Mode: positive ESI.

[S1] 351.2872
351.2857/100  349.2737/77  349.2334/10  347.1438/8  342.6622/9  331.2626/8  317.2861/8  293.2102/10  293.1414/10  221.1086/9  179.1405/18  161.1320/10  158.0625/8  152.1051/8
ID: Ion formula C20H40NaO3+; adduct and structure open. This ion alone may not settle the call. RT 10.4 min.

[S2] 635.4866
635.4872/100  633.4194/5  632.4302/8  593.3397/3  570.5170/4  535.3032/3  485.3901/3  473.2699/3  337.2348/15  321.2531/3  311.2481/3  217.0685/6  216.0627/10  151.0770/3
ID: Ion formula probably C36H68NaO7+. This ion alone may not settle the call. RT 10.4 min.

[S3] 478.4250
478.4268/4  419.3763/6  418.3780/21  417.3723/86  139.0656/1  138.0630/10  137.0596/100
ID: Tentative formulas, best first: C30H56NO3+ (71% of fragment height). Top candidate: [M+H]+ of C30H55NO3. Under C30H56NO3+: peaks explained: 417.3723 C28H49O2+, 137.0596 C8H9O2+. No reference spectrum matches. RT 10.4 min.

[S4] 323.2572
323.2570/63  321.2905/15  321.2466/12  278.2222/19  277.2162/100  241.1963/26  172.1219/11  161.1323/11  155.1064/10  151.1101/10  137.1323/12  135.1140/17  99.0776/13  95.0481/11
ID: Ion formula probably C20H35O3+. RT 9.8 min.
Peak formulas, by exact mass: 95.0481 = C6H7O+ | 137.1323 = C10H17+ | 155.1064 = C9H15O2+ | 161.1323 = C12H17+ | 277.2162 = C18H29O2+ (C2H6O lost) | 323.2570 = C20H35O3+ (precursor)

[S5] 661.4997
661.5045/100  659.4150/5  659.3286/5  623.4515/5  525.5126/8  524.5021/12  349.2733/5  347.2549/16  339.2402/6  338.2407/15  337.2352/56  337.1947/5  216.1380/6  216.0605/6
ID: No confident formula. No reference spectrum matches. RT 10.8 min.

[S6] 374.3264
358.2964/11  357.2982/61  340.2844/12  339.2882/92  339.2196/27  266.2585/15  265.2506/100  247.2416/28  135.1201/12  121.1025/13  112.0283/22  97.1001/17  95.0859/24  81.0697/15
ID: Ion formula C21H44NO4+; adduct and structure open. RT 9.7 min.

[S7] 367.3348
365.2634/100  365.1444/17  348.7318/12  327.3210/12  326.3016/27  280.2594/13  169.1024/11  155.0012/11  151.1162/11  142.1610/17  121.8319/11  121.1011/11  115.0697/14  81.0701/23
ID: Low-mass fragments fit 121.1011 C9H13+, 81.0701 C6H9+. No confident formula. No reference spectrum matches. RT 10.8 min.

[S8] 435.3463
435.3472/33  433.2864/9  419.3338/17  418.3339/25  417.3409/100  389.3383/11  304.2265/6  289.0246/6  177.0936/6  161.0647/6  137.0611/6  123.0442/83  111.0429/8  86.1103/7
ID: Likely formula C27H46O4 ([M+H]+, ion C27H47O4+). RT 10.1 min.

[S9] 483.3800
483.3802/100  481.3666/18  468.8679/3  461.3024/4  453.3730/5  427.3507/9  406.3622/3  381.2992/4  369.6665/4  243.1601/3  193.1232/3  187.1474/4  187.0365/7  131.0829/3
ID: Ion formula probably C30H52NaO3+. A better scan would help confirm this. RT 9.9 min.

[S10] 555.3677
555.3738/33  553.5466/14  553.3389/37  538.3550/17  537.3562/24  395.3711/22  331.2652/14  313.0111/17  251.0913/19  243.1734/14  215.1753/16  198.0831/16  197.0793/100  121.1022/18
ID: Ion formula probably C34H51O6+. A better scan would help confirm this. Much of the strong signal is not assigned to this ion. RT 11.0 min.

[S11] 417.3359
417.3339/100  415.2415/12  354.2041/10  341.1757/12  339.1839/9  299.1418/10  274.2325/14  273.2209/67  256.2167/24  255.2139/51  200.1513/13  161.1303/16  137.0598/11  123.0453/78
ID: Ion formula probably C27H45O3+. RT 10.6 min.

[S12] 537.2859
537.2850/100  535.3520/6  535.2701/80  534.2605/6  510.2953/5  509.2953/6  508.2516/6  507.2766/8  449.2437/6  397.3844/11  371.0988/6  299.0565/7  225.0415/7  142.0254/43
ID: Ion formula probably C33H37N4O3+. RT 10.5 min.

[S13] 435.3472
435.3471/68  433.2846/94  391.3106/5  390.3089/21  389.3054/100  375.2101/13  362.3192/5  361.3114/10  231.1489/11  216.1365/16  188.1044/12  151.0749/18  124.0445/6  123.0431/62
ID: Ion formula probably C27H47O4+. RT 10.9 min.
Peak formulas, by exact mass: 123.0431 = C7H7O2+ | 151.0749 = C9H11O2+ | 389.3054 = C25H41O3+ (C2H6O lost) | 435.3471 = C27H47O4+ (precursor)

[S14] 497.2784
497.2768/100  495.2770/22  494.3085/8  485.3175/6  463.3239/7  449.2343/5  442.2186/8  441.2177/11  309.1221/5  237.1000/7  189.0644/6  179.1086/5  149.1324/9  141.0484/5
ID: Low-mass fragments fit 149.1324 C11H17+. No confident formula. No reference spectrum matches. RT 10.1 min.

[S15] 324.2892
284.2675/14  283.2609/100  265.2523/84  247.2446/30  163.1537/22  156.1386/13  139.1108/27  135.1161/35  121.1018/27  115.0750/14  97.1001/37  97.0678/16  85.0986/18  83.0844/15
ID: Ion formula C20H38NO2+; adduct and structure open. A better scan would help confirm this. RT 10.5 min.

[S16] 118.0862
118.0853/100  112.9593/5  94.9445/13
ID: Ion formula probably C5H12NO2+. A better scan would help confirm this. RT 10.6 min.

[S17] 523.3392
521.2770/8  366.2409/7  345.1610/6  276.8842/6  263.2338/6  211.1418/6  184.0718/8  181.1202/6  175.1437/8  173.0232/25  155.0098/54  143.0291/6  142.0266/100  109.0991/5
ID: Ion formula probably C31H48NaO5+. RT 9.9 min.
Peak formulas, by exact mass: 142.0266 = C6H6O4+• | 181.1202 = C9H18NaO2+ | 263.2338 = C16H32NaO+
Candidates for C31H48O5 [M+Na]+, with the chance of each: Tisocalcitate, C=C1C(=CC=C2CCCC3(C)C2CCC3C(C)C=CC(O)C(C)(C)C(=O)OC(C)C)CC(O)CC1O (0.10) | something else (0.90)

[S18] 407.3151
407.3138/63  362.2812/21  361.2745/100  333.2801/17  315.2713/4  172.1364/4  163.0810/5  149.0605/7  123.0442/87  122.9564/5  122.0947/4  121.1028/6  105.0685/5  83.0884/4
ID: Ion formula probably C25H43O4+. A better scan would help confirm this. RT 10.1 min.
Peak formulas, by exact mass: 123.0442 = C7H7O2+ | 149.0605 = C9H9O2+ | 361.2745 = C23H37O3+ (C2H6O lost) | 362.2812 = C23H38O3+• | 407.3138 = C25H43O4+ (precursor)

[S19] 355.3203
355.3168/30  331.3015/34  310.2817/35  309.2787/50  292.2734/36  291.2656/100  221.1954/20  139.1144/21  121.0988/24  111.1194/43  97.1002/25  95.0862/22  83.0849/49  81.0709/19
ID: Ion formula probably C22H43O3+. RT 10.6 min.

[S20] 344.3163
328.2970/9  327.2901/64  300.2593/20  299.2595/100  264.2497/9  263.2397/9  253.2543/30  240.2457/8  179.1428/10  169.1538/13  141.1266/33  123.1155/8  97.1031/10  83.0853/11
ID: Ion formula C20H42NO3+; adduct and structure open. A better scan would help confirm this. RT 10.7 min.

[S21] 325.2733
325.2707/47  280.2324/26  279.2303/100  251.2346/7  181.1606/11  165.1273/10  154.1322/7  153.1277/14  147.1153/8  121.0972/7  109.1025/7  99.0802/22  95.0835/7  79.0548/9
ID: Ion formula C20H37O3+; adduct and structure open. A better scan would help confirm this. RT 10.3 min.

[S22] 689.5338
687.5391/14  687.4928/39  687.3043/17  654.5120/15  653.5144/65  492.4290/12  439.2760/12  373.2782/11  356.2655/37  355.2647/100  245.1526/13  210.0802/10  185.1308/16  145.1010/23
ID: Ion formula probably C42H73O7+. A better scan would help confirm this. RT 11.0 min.

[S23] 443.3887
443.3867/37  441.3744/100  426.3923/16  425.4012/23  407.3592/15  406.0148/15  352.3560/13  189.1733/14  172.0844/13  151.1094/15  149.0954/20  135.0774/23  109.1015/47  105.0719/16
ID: Ion formula probably C30H51O2+. RT 11.1 min.

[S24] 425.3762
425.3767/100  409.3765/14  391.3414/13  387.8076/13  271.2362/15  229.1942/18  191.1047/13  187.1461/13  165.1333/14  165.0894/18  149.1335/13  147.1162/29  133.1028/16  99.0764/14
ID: Ion formula probably C30H49O+. A better scan would help confirm this. RT 10.9 min.

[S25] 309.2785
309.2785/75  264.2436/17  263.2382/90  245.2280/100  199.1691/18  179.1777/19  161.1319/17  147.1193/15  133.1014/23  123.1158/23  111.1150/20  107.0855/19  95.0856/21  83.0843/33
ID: Ion formula C20H37O2+; adduct and structure open. A better scan would help confirm this. RT 9.9 min.

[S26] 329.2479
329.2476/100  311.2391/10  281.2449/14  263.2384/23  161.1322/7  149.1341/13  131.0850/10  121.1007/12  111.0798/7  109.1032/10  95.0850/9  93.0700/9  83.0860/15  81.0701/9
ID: Ion formula probably C22H33O2+. RT 9.7 min.

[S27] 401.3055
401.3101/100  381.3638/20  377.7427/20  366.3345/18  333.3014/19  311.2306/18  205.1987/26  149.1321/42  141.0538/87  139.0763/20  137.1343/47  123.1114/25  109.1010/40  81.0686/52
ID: Low-mass fragments fit 149.1321 C11H17+, 109.1010 C8H13+. No confident formula. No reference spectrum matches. RT 10.9 min.

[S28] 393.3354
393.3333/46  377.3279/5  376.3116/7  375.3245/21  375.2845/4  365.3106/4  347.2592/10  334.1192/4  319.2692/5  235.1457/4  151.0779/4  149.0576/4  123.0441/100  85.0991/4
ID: Likely formula C25H44O3 ([M+H]+, ion C25H45O3+). RT 9.7 min.
Peak formulas, by exact mass: 123.0441 = C7H7O2+ | 375.3245 = C25H43O2+ (H2O lost) | 393.3333 = C25H45O3+ (precursor)

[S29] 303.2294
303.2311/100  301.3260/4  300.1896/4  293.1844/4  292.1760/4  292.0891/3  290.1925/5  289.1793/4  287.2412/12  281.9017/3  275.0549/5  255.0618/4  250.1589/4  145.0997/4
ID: Ion formula C18H32NaO2+; adduct and structure open. A better scan would help confirm this. RT 9.8 min.

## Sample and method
Species: Mus musculus
Mass spectrometer: maXis
Study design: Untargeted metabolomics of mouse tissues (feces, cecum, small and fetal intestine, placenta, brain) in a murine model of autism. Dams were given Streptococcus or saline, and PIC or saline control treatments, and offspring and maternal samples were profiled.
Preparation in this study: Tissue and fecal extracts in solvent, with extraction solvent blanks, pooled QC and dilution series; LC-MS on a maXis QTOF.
Project: CalTech murine model autism study
Accession: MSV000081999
